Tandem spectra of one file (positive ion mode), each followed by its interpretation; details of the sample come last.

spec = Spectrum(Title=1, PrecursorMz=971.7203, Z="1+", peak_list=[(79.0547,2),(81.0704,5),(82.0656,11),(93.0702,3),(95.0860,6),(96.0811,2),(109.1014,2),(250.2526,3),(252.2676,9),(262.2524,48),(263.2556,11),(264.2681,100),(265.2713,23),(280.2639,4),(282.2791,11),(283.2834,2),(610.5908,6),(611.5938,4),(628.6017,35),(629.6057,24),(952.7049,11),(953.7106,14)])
Ion formula C54H100NO13+; adduct and structure open. What was isolated is the M+1 isotope of that ion. Retention time: 920 s.

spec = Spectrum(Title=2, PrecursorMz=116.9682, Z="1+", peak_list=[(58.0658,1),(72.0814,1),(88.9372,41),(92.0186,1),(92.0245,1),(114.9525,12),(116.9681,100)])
Likely inorganic or metal-containing ion. Confidence 0.80. Retention time: 918 s.

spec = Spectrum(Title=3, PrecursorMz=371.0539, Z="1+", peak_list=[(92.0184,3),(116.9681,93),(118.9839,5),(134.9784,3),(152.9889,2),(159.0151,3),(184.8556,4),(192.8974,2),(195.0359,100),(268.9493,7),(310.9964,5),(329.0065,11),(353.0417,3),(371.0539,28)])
Likely metal adduct ion. Confidence 0.78. Retention time: 908 s.

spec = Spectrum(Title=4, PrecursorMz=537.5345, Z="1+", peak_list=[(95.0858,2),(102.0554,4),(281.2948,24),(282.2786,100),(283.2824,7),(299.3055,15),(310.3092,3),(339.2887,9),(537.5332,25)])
Ion formula C34H69N2O2+; adduct and structure open. Retention time: 908 s.

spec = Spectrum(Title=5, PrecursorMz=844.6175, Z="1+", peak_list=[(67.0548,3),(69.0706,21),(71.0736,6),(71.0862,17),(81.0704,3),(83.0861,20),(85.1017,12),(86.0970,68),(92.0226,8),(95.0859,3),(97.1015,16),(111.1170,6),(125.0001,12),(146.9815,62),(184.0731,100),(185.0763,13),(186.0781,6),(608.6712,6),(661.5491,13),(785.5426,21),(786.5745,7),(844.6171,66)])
Fragments with one fitting formula: 111.1170 C8H15+, 97.1015 C7H13+, 86.0970 C5H12N+, 85.1017 C6H13+, 83.0861 C6H11+, 71.0862 C5H11+, 69.0706 C5H9+. Retention time: 911 s.

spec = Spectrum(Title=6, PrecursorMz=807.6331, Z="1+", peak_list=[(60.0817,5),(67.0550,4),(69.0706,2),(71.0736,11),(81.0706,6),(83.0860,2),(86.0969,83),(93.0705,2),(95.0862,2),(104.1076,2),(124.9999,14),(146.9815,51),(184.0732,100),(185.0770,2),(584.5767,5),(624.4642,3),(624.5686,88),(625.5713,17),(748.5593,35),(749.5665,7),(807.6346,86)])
Tentative composition C45H89N2NaO6P+. Confidence 0.77. Retention time: 919 s.
Peak assignments: 60.0817 = C3H10N+ | 67.0550 = C5H7+ | 81.0706 = C6H9+ | 86.0969 = C5H12N+ | 146.9815 = C2H5NaO4P+ | 624.5686 = C40H75NNaO2+ | 807.6346 = C45H89N2NaO6P+ (precursor)

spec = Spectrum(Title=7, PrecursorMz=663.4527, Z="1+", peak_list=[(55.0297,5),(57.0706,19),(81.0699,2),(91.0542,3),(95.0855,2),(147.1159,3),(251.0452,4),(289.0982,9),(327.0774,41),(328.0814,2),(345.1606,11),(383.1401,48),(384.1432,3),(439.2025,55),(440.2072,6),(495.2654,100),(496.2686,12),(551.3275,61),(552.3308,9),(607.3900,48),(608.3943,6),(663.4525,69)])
Likely Tris(2,4-di-tert-butylphenyl)phosphate, CC(C)(C)c1ccc(OP(=O)(Oc2ccc(C(C)(C)C)cc2C(C)(C)C)Oc2ccc(C(C)(C)C)cc2C(C)(C)C)c(C(C)(C)C)c1 (C42H63O4P, [M+H]+). Retention time: 911 s.

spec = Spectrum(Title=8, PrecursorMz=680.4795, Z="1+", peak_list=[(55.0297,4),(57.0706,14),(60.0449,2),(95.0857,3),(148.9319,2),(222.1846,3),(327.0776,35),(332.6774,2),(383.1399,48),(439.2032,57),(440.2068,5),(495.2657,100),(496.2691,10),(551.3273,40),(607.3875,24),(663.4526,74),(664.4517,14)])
Likely Tris(2,4-di-tert-butylphenyl)phosphate, CC(C)(C)c1ccc(OP(=O)(Oc2ccc(C(C)(C)C)cc2C(C)(C)C)Oc2ccc(C(C)(C)C)cc2C(C)(C)C)c(C(C)(C)C)c1 (C42H63O4P, [M+NH4]+). Retention time: 915 s.

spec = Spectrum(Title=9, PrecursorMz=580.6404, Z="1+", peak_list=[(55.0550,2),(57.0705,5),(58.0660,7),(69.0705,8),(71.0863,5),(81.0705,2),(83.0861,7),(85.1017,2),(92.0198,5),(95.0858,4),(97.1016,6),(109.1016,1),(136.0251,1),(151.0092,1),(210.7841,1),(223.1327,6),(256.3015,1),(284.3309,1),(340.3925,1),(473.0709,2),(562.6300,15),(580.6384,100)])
Likely formula C39H81NO ([M+H]+, ion C39H82NO+). Confidence 0.72. Retention time: 911 s.
Peak assignments: 55.0550 = C4H7+ | 57.0705 = C4H9+ | 58.0660 = C3H8N+ | 69.0705 = C5H9+ | 71.0863 = C5H11+ | 81.0705 = C6H9+ | 83.0861 = C6H11+ | 85.1017 = C6H13+ | 95.0858 = C7H11+ | 97.1016 = C7H13+ | 109.1016 = C8H13+ | 256.3015 = C17H38N+ | 562.6300 = C39H80N+ (loss of H2O) | 580.6384 = C39H82NO+ (precursor)

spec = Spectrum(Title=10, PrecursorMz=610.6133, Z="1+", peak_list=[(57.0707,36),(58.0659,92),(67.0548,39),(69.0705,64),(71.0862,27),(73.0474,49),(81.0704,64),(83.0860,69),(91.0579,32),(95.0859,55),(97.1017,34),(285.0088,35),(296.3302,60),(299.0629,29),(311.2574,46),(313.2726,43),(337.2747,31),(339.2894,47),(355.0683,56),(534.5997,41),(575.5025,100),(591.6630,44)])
Fragments with one fitting formula: 97.1017 C7H13+, 95.0859 C7H11+, 83.0860 C6H11+, 81.0704 C6H9+, 71.0862 C5H11+, 69.0705 C5H9+, 67.0548 C5H7+. Retention time: 922 s.

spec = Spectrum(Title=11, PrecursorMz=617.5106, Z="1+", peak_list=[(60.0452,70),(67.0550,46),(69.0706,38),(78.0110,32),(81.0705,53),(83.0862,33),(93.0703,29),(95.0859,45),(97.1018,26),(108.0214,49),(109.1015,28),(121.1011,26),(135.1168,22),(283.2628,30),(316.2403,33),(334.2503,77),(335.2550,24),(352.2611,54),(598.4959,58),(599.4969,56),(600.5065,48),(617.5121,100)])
Fragments with one fitting formula: 135.1168 C10H15+, 121.1011 C9H13+, 109.1015 C8H13+, 97.1018 C7H13+, 95.0859 C7H11+, 93.0703 C7H9+, 83.0862 C6H11+, 81.0705 C6H9+, 69.0706 C5H9+. Retention time: 911 s.

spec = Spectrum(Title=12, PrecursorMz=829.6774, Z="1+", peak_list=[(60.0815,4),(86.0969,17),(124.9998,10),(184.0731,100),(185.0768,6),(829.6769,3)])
Tentative composition C47H94N2O7P+. Confidence 0.64. Retention time: 909 s.
Peak assignments: 86.0969 = C5H12N+ | 124.9998 = C2H6O4P+ | 184.0731 = C5H15NO4P+ | 829.6769 = C47H94N2O7P+ (precursor)

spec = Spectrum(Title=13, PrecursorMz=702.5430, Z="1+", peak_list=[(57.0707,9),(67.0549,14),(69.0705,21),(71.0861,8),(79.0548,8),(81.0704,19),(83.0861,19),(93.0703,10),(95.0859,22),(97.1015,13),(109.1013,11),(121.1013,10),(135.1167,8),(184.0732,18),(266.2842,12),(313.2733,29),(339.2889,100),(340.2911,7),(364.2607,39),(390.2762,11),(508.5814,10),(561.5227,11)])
Ion formula C39H77NO7P+; adduct and structure open. Class: Glycerophospholipids. Confidence 1.00. Retention time: 916 s.
Peak assignments: 57.0707 = C4H9+ | 67.0549 = C5H7+ | 69.0705 = C5H9+ | 71.0861 = C5H11+ | 79.0548 = C6H7+ | 81.0704 = C6H9+ | 83.0861 = C6H11+ | 93.0703 = C7H9+ | 95.0859 = C7H11+ | 97.1015 = C7H13+ | 109.1013 = C8H13+ | 121.1013 = C9H13+ | 135.1167 = C10H15+ | 184.0732 = C5H15NO4P+ | 266.2842 = C18H36N+ | 364.2607 = C22H36O4+• | 508.5814 = C35H74N+

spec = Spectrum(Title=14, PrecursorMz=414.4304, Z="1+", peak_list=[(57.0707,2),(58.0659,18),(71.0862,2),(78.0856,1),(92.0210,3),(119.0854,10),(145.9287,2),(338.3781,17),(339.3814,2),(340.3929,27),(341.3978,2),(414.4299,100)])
Likely formula C26H56NO2 ([M]+, ion C26H56NO2+). Retention time: 915 s.

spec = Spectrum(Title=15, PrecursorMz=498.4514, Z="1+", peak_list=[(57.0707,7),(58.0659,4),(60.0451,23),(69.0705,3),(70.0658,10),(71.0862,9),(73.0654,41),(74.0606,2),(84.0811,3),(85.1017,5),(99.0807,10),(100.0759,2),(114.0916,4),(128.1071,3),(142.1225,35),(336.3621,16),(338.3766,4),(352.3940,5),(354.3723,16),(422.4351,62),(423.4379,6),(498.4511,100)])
Ion formula C30H60NO4+; adduct and structure open. Confidence 0.92. Retention time: 917 s.
Peak assignments: 57.0707 = C4H9+ | 58.0659 = C3H8N+ | 60.0451 = C2H6NO+ | 69.0705 = C5H9+ | 70.0658 = C4H8N+ | 71.0862 = C5H11+ | 73.0654 = C4H9O+ | 84.0811 = C5H10N+ | 85.1017 = C6H13+ | 99.0807 = C6H11O+ | 114.0916 = C6H12NO+ | 128.1071 = C7H14NO+ | 142.1225 = C8H16NO+ | 352.3940 = C24H50N+ | 498.4511 = C30H60NO4+ (precursor)

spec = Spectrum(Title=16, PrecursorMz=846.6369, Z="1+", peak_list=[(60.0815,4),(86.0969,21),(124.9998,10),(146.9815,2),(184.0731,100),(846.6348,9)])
Likely formula C50H88NO7P ([M+H]+, ion C50H89NO7P+). Class: Glycerophospholipids. This scan alone may not settle the call. Confidence 0.89. Retention time: 906 s.
Peak assignments: 86.0969 = C5H12N+ | 124.9998 = C2H6O4P+ | 184.0731 = C5H15NO4P+ | 846.6348 = C50H89NO7P+ (precursor)

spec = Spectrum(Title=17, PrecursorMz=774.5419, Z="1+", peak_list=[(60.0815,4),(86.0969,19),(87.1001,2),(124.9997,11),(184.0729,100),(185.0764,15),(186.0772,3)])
Tentative composition C43H78NNaO7P+. Another ion of the same compound would help confirm this. Confidence 0.73. Retention time: 916 s.
Peak assignments: 86.0969 = C5H12N+

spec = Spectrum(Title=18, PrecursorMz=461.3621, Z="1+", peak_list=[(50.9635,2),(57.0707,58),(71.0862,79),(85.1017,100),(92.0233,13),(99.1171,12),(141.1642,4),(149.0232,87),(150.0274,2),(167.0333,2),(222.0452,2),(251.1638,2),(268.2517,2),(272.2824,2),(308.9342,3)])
Tentatively CC(C)CCCCCCCCOC(=O)c1ccccc1C(=O)OCCCCCCCC(C)C or a related isomer (C29H48O4, [M+H]+). Class: Benzene and substituted derivatives. Confidence 0.51. Retention time: 918 s.
Candidates for C29H48O4 [M+H]+, with the chance of each: CC(C)CCCCCCCCOC(=O)c1ccccc1C(=O)OCCCCCCCC(C)C 0.16 | 1-O-decyl 2-O-undecyl benzene-1,2-dicarboxylate, CCCCCCCCCCCOC(=O)c1ccccc1C(=O)OCCCCCCCCCC 0.08 | CC(C)CCCCCCCCCCOC(=O)c1ccccc1C(=O)OCCCCCC(C)C 0.05 | 1-O-decyl 2-O-(9-methyldecyl) benzene-1,2-dicarboxylate, CCCCCCCCCCOC(=O)c1ccccc1C(=O)OCCCCCCCCC(C)C 0.04 | 2-O-(8-methylnonyl) 1-O-undecyl benzene-1,2-dicarboxylate, CCCCCCCCCCCOC(=O)c1ccccc1C(=O)OCCCCCCCC(C)C 0.03 | other 0.64
Peak assignments: 57.0707 = C4H9+ | 71.0862 = C5H11+ | 85.1017 = C6H13+ | 99.1171 = C7H15+ | 149.0232 = C8H5O3+

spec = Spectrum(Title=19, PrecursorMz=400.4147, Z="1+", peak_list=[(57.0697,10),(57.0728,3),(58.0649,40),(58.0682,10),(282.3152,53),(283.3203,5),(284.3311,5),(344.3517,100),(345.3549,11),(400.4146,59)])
Likely formula C25H54NO2 ([M]+, ion C25H54NO2+). Retention time: 910 s.

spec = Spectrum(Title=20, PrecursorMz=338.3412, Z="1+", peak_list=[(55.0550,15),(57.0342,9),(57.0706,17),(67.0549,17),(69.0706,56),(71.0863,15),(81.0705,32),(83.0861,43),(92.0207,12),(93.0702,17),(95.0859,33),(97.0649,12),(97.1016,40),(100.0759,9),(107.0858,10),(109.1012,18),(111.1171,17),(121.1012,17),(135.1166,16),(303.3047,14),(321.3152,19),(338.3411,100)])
Likely formula C22H43NO ([M+H]+, ion C22H44NO+). Class: Fatty Acyls. Confidence 0.93. Retention time: 910 s.
Peak assignments: 55.0550 = C4H7+ | 57.0342 = C3H5O+ | 57.0706 = C4H9+ | 67.0549 = C5H7+ | 69.0706 = C5H9+ | 71.0863 = C5H11+ | 81.0705 = C6H9+ | 83.0861 = C6H11+ | 93.0702 = C7H9+ | 95.0859 = C7H11+ | 97.0649 = C6H9O+ | 97.1016 = C7H13+ | 100.0759 = C5H10NO+ | 107.0858 = C8H11+ | 109.1012 = C8H13+ | 111.1171 = C8H15+ | 121.1012 = C9H13+ | 135.1166 = C10H15+ | 303.3047 = C22H39+ (loss of H2O + NH3) | 321.3152 = C22H41O+ (loss of NH3) | 338.3411 = C22H44NO+ (precursor)

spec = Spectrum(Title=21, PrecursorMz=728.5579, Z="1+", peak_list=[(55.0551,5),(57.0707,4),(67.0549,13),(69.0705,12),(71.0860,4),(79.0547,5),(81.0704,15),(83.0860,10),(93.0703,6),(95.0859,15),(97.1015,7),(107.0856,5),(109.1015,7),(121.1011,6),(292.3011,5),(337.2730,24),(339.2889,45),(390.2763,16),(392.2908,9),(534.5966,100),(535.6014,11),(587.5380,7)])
Ion formula C41H79NO7P+; adduct and structure open. Retention time: 918 s.

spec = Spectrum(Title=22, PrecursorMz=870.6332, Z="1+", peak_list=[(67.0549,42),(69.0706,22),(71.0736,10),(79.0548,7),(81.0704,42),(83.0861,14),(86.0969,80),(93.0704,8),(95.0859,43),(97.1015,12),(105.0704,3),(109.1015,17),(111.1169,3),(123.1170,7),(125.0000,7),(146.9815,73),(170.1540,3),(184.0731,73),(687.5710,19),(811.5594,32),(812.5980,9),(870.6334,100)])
Tentative composition C50H90NNaO7P+. Another ion of the same compound would help confirm this. Confidence 0.85. Retention time: 914 s.
Peak assignments: 67.0549 = C5H7+ | 69.0706 = C5H9+ | 79.0548 = C6H7+ | 81.0704 = C6H9+ | 83.0861 = C6H11+ | 86.0969 = C5H12N+ | 93.0704 = C7H9+ | 95.0859 = C7H11+ | 97.1015 = C7H13+ | 109.1015 = C8H13+ | 123.1170 = C9H15+ | 146.9815 = C2H5NaO4P+ | 870.6334 = C50H90NNaO7P+ (precursor)

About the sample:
Source: Homo sapiens
Instrument: Q-Exactive MS
Study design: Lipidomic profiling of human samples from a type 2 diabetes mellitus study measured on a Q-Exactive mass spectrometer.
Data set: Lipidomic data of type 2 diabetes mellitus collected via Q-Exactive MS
Keywords: metabolomics
Repository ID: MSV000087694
